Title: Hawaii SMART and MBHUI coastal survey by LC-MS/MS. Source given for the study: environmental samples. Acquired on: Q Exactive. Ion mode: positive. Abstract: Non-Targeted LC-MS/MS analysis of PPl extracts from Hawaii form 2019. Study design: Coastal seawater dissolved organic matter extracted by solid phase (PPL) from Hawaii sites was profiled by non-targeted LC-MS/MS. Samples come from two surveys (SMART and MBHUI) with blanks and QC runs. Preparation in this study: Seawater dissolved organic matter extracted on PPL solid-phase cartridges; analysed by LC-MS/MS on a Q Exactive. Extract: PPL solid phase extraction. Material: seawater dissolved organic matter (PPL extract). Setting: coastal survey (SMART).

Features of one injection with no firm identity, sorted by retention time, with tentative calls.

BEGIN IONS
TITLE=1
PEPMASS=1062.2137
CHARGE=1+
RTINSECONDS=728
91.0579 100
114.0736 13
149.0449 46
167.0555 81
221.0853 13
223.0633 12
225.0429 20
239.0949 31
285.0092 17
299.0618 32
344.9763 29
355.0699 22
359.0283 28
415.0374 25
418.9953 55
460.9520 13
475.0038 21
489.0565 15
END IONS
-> Likely siloxane background ion. Estimated probability 0.95.

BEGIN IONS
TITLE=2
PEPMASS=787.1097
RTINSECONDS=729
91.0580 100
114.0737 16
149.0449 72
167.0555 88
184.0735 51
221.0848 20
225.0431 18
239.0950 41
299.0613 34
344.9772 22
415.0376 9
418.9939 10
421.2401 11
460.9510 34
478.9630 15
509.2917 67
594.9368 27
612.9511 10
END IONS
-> Likely siloxane background ion. Estimated probability 0.95.

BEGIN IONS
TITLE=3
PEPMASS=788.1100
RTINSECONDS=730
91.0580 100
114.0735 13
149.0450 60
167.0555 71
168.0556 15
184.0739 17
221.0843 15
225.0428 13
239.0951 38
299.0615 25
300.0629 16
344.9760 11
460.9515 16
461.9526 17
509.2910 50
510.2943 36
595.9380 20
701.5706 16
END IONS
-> By mass alone: 168.0556 C10H6N3+, 149.0450 C5H9O5+. No confident formula. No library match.

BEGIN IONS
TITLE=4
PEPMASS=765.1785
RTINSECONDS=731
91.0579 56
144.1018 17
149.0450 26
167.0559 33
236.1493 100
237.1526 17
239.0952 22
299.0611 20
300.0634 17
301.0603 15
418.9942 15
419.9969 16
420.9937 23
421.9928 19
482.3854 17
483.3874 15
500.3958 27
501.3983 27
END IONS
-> By mass alone: 149.0450 C5H9O5+, 144.1018 C7H14NO2+. No confident formula. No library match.

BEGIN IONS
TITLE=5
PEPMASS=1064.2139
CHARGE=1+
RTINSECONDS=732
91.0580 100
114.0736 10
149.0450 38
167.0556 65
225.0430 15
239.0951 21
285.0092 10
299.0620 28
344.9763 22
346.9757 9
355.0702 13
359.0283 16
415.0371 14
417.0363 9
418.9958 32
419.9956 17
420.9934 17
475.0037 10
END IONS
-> Likely siloxane background ion. Estimated probability 0.95.

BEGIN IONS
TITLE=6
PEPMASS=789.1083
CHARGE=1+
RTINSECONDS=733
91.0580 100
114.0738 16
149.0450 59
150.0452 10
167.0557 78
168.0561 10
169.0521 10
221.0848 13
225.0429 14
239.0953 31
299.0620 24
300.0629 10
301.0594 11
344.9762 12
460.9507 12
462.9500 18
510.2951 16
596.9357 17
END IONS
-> By mass alone: 149.0450 C5H9O5+. No confident formula. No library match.

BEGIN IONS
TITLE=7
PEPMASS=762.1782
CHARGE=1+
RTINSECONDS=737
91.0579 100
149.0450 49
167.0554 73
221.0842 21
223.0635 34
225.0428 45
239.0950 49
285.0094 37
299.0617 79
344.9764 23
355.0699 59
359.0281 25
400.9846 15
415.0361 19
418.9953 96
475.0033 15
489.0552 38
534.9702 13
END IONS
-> By mass alone: 149.0450 C5H9O5+. No confident formula. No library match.

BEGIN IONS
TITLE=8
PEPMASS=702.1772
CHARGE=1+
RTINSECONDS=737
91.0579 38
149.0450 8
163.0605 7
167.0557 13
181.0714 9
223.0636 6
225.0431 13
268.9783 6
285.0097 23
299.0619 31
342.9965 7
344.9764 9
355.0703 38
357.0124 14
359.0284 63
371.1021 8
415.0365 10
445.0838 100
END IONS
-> Likely siloxane background ion. Estimated probability 0.95.
